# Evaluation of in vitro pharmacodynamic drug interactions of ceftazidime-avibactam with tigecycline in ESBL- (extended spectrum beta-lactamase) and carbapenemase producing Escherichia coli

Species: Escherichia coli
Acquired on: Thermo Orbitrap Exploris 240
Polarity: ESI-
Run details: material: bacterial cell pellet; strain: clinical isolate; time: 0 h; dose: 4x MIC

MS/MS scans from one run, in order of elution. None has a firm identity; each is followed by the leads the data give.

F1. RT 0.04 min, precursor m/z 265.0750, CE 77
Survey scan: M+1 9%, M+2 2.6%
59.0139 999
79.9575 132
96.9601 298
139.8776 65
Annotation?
Tentative composition C10H17O6S-. This scan alone may not settle the call.

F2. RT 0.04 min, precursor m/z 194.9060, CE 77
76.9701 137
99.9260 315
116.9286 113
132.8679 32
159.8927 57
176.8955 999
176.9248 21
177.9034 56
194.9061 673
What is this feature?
Reads as inorganic or metal-containing ion.

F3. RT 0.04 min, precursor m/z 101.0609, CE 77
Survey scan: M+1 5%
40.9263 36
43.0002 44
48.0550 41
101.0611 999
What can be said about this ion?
Composition C5H9O2-; not identified further.

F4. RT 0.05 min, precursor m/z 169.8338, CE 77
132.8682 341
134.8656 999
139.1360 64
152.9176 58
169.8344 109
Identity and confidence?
Reads as inorganic or metal-containing ion.

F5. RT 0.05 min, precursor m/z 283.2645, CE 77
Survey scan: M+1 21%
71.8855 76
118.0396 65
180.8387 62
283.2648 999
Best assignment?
Composition C18H35O2-; not identified further.

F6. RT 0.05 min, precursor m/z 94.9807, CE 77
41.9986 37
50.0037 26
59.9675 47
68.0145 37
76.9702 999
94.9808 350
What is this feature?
CH3O3S-; most likely CH4O3S as [M-H]-. No structure assigned. This scan alone may not settle the call.
Chance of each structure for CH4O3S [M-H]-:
Methanesulfonic acid, CS(=O)(=O)O, p=0.29
C=S(=O)(O)O, p=0.04
something else, p=0.67

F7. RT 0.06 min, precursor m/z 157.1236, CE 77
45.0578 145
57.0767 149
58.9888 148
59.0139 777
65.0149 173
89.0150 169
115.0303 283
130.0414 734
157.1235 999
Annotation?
C9H17O2-; most likely C9H18O2 as [M-H]-. No structure assigned. The spectrum may be mixed.

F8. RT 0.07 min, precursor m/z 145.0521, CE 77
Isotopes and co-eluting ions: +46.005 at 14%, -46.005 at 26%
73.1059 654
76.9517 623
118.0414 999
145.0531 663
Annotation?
Composition C7H5N4-; not identified further.

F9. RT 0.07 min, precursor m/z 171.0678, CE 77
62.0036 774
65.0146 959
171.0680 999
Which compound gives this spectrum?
C9H7N4-; most likely C9H8N4 as [M-H]-. No structure assigned. This scan alone may not settle the call. The spectrum may be mixed.

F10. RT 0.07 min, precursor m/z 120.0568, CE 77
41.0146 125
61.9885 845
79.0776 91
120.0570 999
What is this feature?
Composition C6H6N3-; not identified further. This scan alone may not settle the call. The spectrum may be mixed.

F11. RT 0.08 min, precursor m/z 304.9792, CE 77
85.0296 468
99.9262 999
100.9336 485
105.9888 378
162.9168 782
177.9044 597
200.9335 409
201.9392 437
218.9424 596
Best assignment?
Reads as inorganic or metal-containing ion.

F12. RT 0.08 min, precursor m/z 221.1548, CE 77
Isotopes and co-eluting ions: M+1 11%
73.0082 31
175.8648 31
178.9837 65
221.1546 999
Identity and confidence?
Tentative composition C14H21O2-. May be an in-source fragment.

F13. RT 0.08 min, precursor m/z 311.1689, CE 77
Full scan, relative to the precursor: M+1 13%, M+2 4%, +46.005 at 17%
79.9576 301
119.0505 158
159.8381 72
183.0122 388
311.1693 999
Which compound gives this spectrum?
Likely C11-LAS, CCCCCCC(CCCC)c1ccc(S(=O)(=O)O)cc1 or a close isomer (C17H28O3S, [M-H]-).
Chance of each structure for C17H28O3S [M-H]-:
4-undecan-3-ylbenzenesulfonic acid, CCCCCCCCC(CC)c1ccc(S(=O)(=O)O)cc1, p=0.26
4-undecan-6-ylbenzenesulfonic acid, CCCCCC(CCCCC)c1ccc(S(=O)(=O)O)cc1, p=0.09
C11-LAS, CCCCCCC(CCCC)c1ccc(S(=O)(=O)O)cc1, p=0.07
4-undecan-2-ylbenzenesulfonic acid, CCCCCCCCCC(C)c1ccc(S(=O)(=O)O)cc1, p=0.04
something else, p=0.54

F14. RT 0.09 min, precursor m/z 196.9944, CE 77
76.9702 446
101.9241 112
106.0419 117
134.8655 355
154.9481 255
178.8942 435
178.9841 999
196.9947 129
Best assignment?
Reads as inorganic or metal-containing ion.

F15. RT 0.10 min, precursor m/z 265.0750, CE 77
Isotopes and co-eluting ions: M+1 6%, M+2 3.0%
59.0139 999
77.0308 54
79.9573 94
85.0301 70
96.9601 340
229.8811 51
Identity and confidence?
Tentative composition C10H17O6S-. This scan alone may not settle the call.

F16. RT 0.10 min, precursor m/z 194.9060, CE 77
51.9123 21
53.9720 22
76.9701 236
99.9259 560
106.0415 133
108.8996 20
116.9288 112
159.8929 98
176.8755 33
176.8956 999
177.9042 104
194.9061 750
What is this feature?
Reads as inorganic or metal-containing ion.
